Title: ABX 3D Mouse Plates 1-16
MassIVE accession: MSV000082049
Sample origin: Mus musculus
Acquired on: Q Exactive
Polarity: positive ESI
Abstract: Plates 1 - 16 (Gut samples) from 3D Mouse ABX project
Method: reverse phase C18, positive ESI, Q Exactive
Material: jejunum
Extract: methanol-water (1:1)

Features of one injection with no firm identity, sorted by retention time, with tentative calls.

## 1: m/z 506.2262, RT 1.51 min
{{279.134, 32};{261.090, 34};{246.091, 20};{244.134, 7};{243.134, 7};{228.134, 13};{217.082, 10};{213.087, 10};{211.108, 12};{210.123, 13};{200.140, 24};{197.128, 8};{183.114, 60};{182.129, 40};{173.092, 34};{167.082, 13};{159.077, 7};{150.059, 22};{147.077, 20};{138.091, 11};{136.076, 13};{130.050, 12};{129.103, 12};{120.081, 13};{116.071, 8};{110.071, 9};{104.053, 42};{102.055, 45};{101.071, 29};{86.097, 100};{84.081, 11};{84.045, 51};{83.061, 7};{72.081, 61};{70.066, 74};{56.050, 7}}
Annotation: By mass alone: 173.092 C7H13N2O3+, 159.077 C6H11N2O3+, 147.077 C5H11N2O3+, 138.091 C8H12NO+, 136.076 C8H10NO+, 130.050 C5H8NO3+, 120.081 C8H10N+, 116.071 C5H10NO2+, 110.071 C5H8N3+, 102.055 C4H8NO2+, 101.071 C4H9N2O+, 86.097 C5H12N+, 84.081 C5H10N+, 84.045 C4H6NO+, 83.061 C4H7N2+, 72.081 C4H10N+, 70.066 C4H8N+, 56.050 C3H6N+. No confident formula. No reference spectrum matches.

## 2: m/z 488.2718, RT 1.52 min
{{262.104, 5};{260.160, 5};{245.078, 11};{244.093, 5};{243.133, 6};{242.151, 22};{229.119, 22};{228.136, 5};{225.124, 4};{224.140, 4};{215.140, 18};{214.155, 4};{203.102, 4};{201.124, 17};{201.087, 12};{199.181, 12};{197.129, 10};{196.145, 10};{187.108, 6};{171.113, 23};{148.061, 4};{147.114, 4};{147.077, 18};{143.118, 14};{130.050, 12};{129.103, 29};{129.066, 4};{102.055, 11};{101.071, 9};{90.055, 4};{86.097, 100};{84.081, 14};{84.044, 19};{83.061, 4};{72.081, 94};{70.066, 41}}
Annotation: Best ion formula, uncertain: C21H38N5O8+. Confidence 0.68.
Peak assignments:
262.104 = C9H16N3O6+
260.160 = C11H22N3O4+
245.078 = C9H13N2O6+
244.093 = C9H14N3O5+
243.133 = C11H19N2O4+
242.151 = C11H20N3O3+
229.119 = C10H17N2O4+
224.140 = C11H18N3O2+
215.140 = C10H19N2O3+
203.102 = C8H15N2O4+
201.124 = C9H17N2O3+
201.087 = C8H13N2O4+
199.181 = C11H23N2O+
197.129 = C10H17N2O2+
196.145 = C10H18N3O+
187.108 = C8H15N2O3+
171.113 = C8H15N2O2+
147.114 = C6H15N2O2+
147.077 = C5H11N2O3+
143.118 = C7H15N2O+
130.050 = C5H8NO3+
102.055 = C4H8NO2+
101.071 = C4H9N2O+
90.055 = C3H8NO2+
86.097 = C5H12N+
84.081 = C5H10N+
84.044 = C4H6NO+
72.081 = C4H10N+
70.066 = C4H8N+

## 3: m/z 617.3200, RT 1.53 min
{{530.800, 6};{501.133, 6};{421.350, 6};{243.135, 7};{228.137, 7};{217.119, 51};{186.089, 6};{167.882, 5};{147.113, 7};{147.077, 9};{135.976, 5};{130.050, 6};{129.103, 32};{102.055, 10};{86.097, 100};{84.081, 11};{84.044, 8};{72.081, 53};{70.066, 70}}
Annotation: By mass alone: 147.113 C6H15N2O2+, 147.077 C5H11N2O3+, 130.050 C5H8NO3+, 102.055 C4H8NO2+, 86.097 C5H12N+, 84.081 C5H10N+, 84.044 C4H6NO+, 72.081 C4H10N+, 70.066 C4H8N+. Tentative formulas, best first: C34H46N2NaO7+ (87% of fragment height); C29H50N2O10P+ (84% of fragment height). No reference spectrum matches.

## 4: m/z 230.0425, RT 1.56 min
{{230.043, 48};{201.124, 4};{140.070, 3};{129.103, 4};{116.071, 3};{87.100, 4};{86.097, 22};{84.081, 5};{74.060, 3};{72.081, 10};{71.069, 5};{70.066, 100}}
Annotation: Likely iron adduct ion: FeC9H18OS+. This scan alone may not settle the call. Confidence 0.72.

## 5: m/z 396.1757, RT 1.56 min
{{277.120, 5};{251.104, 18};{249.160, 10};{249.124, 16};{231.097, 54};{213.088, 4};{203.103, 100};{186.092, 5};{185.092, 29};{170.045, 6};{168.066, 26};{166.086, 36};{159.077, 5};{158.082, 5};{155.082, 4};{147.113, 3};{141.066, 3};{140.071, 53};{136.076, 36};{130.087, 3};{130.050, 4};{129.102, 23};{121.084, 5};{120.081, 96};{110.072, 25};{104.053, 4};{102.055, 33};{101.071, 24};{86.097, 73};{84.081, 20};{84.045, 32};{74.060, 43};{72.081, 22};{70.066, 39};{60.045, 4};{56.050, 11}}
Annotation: [M+H]+ of C18H25N3O7; a weak lead is Thr-Glu-Phe, CC(O)C(N)C(=O)NC(CCC(=O)O)C(=O)NC(Cc1ccccc1)C(=O)O or something close to it. Confidence 0.53.
Peak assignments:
277.120 = C14H17N2O4+
251.104 = C12H15N2O4+
249.160 = C14H21N2O2+
249.124 = C13H17N2O3+
203.103 = C8H15N2O4+
186.092 = C12H12NO+
185.092 = C8H13N2O3+
170.045 = C7H8NO4+
168.066 = C8H10NO3+
166.086 = C9H12NO2+
159.077 = C6H11N2O3+
158.082 = C7H12NO3+
140.071 = C7H10NO2+
136.076 = C8H10NO+
130.050 = C5H8NO3+
120.081 = C8H10N+
110.072 = C5H8N3+
102.055 = C4H8NO2+
101.071 = C4H9N2O+
86.097 = C5H12N+
84.081 = C5H10N+
84.045 = C4H6NO+
74.060 = C3H8NO+
72.081 = C4H10N+
70.066 = C4H8N+
56.050 = C3H6N+
Structure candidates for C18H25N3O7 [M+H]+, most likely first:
Thr-Glu-Phe, CC(O)C(N)C(=O)NC(CCC(=O)O)C(=O)NC(Cc1ccccc1)C(=O)O 0.53
Glu-Thr-Phe, CC(O)C(NC(=O)C(N)CCC(=O)O)C(=O)NC(Cc1ccccc1)C(=O)O 0.06
something else 0.41

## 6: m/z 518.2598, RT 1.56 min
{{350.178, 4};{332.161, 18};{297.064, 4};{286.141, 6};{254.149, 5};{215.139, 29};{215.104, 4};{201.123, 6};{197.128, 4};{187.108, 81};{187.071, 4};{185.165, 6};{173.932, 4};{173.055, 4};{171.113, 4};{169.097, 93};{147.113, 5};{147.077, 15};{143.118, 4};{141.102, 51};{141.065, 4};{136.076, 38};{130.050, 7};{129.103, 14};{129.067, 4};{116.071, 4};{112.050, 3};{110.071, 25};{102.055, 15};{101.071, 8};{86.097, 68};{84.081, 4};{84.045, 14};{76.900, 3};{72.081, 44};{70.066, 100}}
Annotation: Best ion formula, uncertain: C24H40NO11+. The call may need more than this one scan.

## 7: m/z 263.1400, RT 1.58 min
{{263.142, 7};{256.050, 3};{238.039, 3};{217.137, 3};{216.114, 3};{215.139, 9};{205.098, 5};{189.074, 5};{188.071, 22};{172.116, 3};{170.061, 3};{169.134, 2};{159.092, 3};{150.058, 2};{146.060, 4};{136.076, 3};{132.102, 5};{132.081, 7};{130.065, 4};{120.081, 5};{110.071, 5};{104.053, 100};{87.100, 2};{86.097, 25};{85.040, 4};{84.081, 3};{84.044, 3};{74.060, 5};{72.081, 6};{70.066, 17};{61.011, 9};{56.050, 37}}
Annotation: Ion formula C14H19N2O3+; adduct and structure open. This scan alone may not settle the call. Confidence 0.94.
Peak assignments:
263.142 = C14H19N2O3+ (precursor)
205.098 = C11H13N2O2+ loss of C3H6O
188.071 = C11H10NO2+ loss of C3H9NO
146.060 = C9H8NO+
132.102 = C6H14NO2+
132.081 = C9H10N+
130.065 = C9H8N+
120.081 = C8H10N+
86.097 = C5H12N+
74.060 = C3H8NO+
72.081 = C4H10N+
70.066 = C4H8N+
56.050 = C3H6N+
Structure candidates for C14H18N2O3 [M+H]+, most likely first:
Prolylyphenylalanine, O=C(O)C(Cc1ccccc1)NC(=O)C1CCCN1 0.18
something else 0.82

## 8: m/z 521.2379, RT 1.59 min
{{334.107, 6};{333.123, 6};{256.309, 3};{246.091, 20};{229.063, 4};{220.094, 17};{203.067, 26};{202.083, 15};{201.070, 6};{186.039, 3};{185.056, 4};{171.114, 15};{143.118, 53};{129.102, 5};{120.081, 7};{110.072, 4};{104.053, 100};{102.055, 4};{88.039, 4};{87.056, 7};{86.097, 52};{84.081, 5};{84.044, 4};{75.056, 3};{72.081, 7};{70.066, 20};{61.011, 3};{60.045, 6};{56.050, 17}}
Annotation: Likely formula C20H36N6O8S ([M+H]+, ion C20H37N6O8S+). Confidence 0.78.
Peak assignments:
334.107 = C12H20N3O6S+
333.123 = C12H21N4O5S+
220.094 = C7H14N3O5+
202.083 = C7H12N3O4+
185.056 = C7H9N2O4+
171.114 = C8H15N2O2+
143.118 = C7H15N2O+
120.081 = C8H10N+
104.053 = C4H10NS+
102.055 = C4H8NO2+
88.039 = C3H6NO2+
87.056 = C3H7N2O+
86.097 = C5H12N+
84.081 = C5H10N+
84.044 = C4H6NO+
72.081 = C4H10N+
70.066 = C4H8N+
60.045 = C2H6NO+
56.050 = C3H6N+

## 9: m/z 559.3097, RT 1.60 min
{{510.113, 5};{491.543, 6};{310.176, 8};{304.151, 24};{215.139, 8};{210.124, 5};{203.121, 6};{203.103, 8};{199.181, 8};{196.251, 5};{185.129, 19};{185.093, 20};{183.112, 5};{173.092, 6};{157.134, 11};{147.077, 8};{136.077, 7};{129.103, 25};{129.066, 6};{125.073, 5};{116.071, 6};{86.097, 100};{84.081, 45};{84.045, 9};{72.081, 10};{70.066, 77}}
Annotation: Best ion formula, uncertain: C24H43N6O9+. Confidence 0.67.
Peak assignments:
310.176 = C15H24N3O4+
304.151 = C12H22N3O6+
215.139 = C10H19N2O3+
210.124 = C10H16N3O2+
203.103 = C8H15N2O4+
199.181 = C11H23N2O+
185.129 = C9H17N2O2+
185.093 = C8H13N2O3+
173.092 = C7H13N2O3+
157.134 = C8H17N2O+
147.077 = C5H11N2O3+
136.077 = C8H10NO+
129.066 = C5H9N2O2+
116.071 = C5H10NO2+
86.097 = C5H12N+
84.081 = C5H10N+
84.045 = C4H6NO+
72.081 = C4H10N+
70.066 = C4H8N+

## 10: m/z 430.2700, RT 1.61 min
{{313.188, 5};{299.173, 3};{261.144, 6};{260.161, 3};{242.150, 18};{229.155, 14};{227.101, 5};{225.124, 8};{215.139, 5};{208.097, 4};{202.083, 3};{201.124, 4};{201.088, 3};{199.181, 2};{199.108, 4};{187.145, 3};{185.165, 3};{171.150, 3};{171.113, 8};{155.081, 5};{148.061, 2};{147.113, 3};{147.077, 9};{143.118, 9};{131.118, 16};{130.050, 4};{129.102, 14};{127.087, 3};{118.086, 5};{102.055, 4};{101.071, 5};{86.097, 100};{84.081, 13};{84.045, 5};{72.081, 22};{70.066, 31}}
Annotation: Tentative formulas, best first: C24H36N3O4+ (90% of fragment height). Top candidate: [M+H]+ of C24H35N3O4. If C24H36N3O4+: main product ions: 242.150 C11H20N3O3+, 229.155 C11H21N2O3+, 225.124 C11H17N2O3+, 215.139 C10H19N2O3+, 199.108 C9H15N2O3+, 171.113 C8H15N2O2+, 155.081 C7H11N2O2+, 147.077 C5H11N2O3+, 143.118 C7H15N2O+, 131.118 C6H15N2O+, 118.086 C5H12NO2+, 101.071 C4H9N2O+, 86.097 C5H12N+, 84.081 C5H10N+, 84.045 C4H6NO+, 72.081 C4H10N+, 70.066 C4H8N+. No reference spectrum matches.

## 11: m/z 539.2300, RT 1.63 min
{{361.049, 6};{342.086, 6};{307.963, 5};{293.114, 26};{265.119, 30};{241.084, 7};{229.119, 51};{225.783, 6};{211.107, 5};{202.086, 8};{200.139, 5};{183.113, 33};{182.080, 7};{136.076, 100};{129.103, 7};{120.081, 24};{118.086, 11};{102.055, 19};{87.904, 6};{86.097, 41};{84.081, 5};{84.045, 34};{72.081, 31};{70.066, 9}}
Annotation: By mass alone: 136.076 C8H10NO+, 120.081 C8H10N+, 118.086 C5H12NO2+, 102.055 C4H8NO2+, 86.097 C5H12N+, 84.081 C5H10N+, 84.045 C4H6NO+, 72.081 C4H10N+, 70.066 C4H8N+. Tentative formulas, best first: C18H39N2O16+ (83% of fragment height). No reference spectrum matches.

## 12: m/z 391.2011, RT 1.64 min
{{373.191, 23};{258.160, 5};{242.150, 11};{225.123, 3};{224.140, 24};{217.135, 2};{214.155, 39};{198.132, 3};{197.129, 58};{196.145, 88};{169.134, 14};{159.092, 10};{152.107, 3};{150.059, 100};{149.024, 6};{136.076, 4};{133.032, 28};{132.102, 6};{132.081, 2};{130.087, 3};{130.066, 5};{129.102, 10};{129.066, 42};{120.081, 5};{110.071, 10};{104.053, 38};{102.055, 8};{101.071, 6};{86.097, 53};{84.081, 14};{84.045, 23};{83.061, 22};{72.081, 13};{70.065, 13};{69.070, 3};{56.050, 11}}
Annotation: [M+H]+ of C16H30N4O5S; a weak lead is Gln-Leu-Met, CSCCC(NC(=O)C(CC(C)C)NC(=O)C(N)CCC(N)=O)C(=O)O or something close to it. Confidence 0.52.
Peak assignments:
373.191 = C16H29N4O4S+ loss of H2O
258.160 = C15H20N3O+
242.150 = C11H20N3O3+
224.140 = C11H18N3O2+
214.155 = C10H20N3O2+
197.129 = C10H17N2O2+
196.145 = C10H18N3O+
169.134 = C9H17N2O+
159.092 = C10H11N2+
150.059 = C5H12NO2S+
149.024 = C8H5O3+
136.076 = C8H10NO+
133.032 = C5H9O2S+
132.102 = C6H14NO2+
130.066 = C9H8N+
129.066 = C5H9N2O2+
120.081 = C8H10N+
110.071 = C5H8N3+
104.053 = C4H10NS+
102.055 = C4H8NO2+
101.071 = C4H9N2O+
86.097 = C5H12N+
84.081 = C5H10N+
84.045 = C4H6NO+
83.061 = C4H7N2+
72.081 = C4H10N+
70.065 = C4H8N+
56.050 = C3H6N+
Structure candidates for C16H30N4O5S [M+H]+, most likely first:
Gln-Leu-Met, CSCCC(NC(=O)C(CC(C)C)NC(=O)C(N)CCC(N)=O)C(=O)O 0.18
Gln-Ile-Met, CCC(C)C(NC(=O)C(N)CCC(N)=O)C(=O)NC(CCSC)C(=O)O 0.14
something else 0.68

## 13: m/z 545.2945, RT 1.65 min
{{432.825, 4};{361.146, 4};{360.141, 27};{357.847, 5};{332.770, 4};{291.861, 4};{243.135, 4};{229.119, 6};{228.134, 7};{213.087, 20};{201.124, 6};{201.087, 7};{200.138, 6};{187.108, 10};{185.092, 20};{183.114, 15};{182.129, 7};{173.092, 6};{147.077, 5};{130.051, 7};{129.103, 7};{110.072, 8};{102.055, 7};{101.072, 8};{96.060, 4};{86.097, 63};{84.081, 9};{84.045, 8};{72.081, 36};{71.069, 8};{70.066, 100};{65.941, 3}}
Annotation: Likely formula C23H40N6O9 ([M+H]+, ion C23H41N6O9+). Class: Polypeptides. This scan alone may not settle the call. Confidence 0.82.
Peak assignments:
360.141 = C14H22N3O8+
228.134 = C10H18N3O3+
213.087 = C9H13N2O4+
201.124 = C9H17N2O3+
201.087 = C8H13N2O4+
187.108 = C8H15N2O3+
185.092 = C8H13N2O3+
183.114 = C9H15N2O2+
182.129 = C9H16N3O+
173.092 = C7H13N2O3+
147.077 = C5H11N2O3+
130.051 = C5H8NO3+
110.072 = C5H8N3+
102.055 = C4H8NO2+
101.072 = C4H9N2O+
86.097 = C5H12N+
84.081 = C5H10N+
84.045 = C4H6NO+
72.081 = C4H10N+
70.066 = C4H8N+

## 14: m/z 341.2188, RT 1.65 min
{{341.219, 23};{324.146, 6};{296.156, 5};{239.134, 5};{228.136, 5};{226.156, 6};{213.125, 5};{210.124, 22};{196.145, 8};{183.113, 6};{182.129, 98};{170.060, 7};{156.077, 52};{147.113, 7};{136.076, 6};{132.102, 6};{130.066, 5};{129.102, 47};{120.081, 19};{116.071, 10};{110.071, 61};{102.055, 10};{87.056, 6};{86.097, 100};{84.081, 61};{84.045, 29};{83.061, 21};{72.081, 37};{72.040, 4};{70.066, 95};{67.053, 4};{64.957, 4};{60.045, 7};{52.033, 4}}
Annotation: Best ion formula, uncertain: C16H29N4O4+. Another ion of the same compound would help confirm this. Confidence 0.88.
Peak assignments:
341.219 = C16H29N4O4+ (precursor)
226.156 = C11H20N3O2+
210.124 = C10H16N3O2+
196.145 = C10H18N3O+
183.113 = C9H15N2O2+
182.129 = C9H16N3O+
170.060 = C11H8NO+
156.077 = C6H10N3O2+
147.113 = C6H15N2O2+
136.076 = C8H10NO+
132.102 = C6H14NO2+
130.066 = C9H8N+
120.081 = C8H10N+
116.071 = C5H10NO2+
110.071 = C5H8N3+
102.055 = C4H8NO2+
87.056 = C3H7N2O+
86.097 = C5H12N+
84.081 = C5H10N+
84.045 = C4H6NO+
83.061 = C4H7N2+
72.081 = C4H10N+
70.066 = C4H8N+
60.045 = C2H6NO+

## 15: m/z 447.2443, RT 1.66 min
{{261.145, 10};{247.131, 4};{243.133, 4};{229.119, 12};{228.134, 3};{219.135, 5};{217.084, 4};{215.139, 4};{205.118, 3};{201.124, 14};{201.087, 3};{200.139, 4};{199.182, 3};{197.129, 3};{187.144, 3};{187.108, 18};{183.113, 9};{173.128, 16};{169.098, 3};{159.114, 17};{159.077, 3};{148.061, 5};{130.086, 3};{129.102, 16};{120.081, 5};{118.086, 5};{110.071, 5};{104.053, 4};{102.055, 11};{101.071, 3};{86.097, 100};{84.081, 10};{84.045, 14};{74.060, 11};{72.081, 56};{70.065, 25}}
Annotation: Likely formula C19H34N4O8 ([M+H]+, ion C19H35N4O8+). Confidence 0.83.
Peak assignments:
261.145 = C11H21N2O5+
243.133 = C11H19N2O4+
229.119 = C10H17N2O4+
219.135 = C9H19N2O4+
215.139 = C10H19N2O3+
201.124 = C9H17N2O3+
187.108 = C8H15N2O3+
183.113 = C9H15N2O2+
173.128 = C8H17N2O2+
159.114 = C7H15N2O2+
148.061 = C5H10NO4+
120.081 = C8H10N+
118.086 = C5H12NO2+
110.071 = C5H8N3+
102.055 = C4H8NO2+
86.097 = C5H12N+
84.081 = C5H10N+
84.045 = C4H6NO+
74.060 = C3H8NO+
72.081 = C4H10N+
70.065 = C4H8N+

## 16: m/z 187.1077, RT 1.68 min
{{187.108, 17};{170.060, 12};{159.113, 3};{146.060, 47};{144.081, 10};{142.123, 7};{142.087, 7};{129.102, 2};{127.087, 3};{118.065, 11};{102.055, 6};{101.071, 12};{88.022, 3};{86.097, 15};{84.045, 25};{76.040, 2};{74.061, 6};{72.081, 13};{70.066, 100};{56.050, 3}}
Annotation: [M+H]+ of C8H14N2O3; a weak lead is H-pro-ala-oh, CC(NC(=O)C1CCCN1)C(=O)O or something close to it. Confidence 0.61.
Peak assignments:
187.108 = C8H15N2O3+ (precursor)
142.087 = C7H12NO2+ loss of CH3NO
102.055 = C4H8NO2+ loss of C4H7NO
101.071 = C4H9N2O+ loss of C4H6O2
86.097 = C5H12N+
84.045 = C4H6NO+
74.061 = C3H8NO+
72.081 = C4H10N+
70.066 = C4H8N+
Structure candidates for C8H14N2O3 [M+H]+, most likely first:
H-pro-ala-oh, CC(NC(=O)C1CCCN1)C(=O)O 0.61
something else 0.39
